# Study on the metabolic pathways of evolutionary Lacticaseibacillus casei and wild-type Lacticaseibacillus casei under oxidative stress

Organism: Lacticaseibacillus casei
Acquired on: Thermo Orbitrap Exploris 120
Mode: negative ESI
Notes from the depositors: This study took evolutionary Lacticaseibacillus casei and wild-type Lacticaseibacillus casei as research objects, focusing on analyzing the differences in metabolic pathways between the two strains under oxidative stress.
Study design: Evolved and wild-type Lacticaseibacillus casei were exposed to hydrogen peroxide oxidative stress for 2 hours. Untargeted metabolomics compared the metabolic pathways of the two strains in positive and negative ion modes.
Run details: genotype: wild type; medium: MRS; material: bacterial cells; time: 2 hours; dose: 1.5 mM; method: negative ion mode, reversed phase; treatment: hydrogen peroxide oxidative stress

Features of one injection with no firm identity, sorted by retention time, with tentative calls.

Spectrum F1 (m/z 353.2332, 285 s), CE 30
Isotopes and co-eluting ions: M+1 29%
72.0966 (7), 85.0295 (33, C4H5O2-), 127.0764 (73, C7H11O2-), 192.9001 (11), 195.1032 (30, C11H15O3-), 213.1126 (8, C11H17O4-), 335.2229 (8, C20H31O4- (loss of H2O)), 353.2340 (100, C20H33O5- (precursor))
-> Tentatively the lipid FA 20:3;O3 (C20H34O5, [M-H]-).

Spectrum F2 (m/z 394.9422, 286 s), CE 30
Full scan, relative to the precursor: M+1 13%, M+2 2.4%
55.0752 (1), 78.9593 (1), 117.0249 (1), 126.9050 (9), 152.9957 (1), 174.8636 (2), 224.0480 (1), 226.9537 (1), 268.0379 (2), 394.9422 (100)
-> Likely inorganic or metal-containing ion.

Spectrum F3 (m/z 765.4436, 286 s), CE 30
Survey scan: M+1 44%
85.0295 (1, C4H5O2-), 85.0508 (5), 89.0245 (2, C3H5O3-), 99.0086 (1, C4H3O3-), 101.0244 (1, C4H5O3-), 113.0245 (2, C5H5O3-), 131.0343 (1, C5H7O4-), 157.0143 (2, C6H5O5-), 457.3627 (1), 615.3851 (2), 765.4423 (100, C41H65O13- (precursor))
-> Composition C41H65O13-; not identified further.

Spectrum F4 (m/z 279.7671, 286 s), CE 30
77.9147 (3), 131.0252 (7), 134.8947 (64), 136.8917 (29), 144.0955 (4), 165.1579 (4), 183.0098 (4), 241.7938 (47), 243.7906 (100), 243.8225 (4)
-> Likely inorganic or metal-containing ion.

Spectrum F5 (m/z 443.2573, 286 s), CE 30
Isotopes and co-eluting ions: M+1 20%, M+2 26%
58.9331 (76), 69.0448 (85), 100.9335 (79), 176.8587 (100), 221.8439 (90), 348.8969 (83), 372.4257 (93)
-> Tentative composition C24H40ClO5-. This ion alone may not settle the call. Much of the strong signal is not assigned to this ion.

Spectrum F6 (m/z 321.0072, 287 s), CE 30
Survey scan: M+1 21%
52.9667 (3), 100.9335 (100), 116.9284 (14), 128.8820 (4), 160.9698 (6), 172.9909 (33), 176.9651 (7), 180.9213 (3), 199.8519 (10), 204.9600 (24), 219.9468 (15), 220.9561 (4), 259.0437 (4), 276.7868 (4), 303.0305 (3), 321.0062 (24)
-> Likely inorganic or metal-containing ion.

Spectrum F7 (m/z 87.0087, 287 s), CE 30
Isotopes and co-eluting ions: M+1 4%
41.0032 (3, C2HO- (loss of CH2O2)), 43.0189 (3, C2H3O- (loss of CO2)), 87.0087 (100, C3H3O3- (precursor))
-> Composition C3H3O3-; not identified further.

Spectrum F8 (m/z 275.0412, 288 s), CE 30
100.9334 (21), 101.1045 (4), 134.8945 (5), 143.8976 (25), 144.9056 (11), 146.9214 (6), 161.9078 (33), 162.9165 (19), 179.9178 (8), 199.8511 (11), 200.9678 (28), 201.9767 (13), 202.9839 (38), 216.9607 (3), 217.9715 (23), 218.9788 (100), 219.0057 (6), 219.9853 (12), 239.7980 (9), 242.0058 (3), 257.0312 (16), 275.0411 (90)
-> Likely inorganic or metal-containing ion.
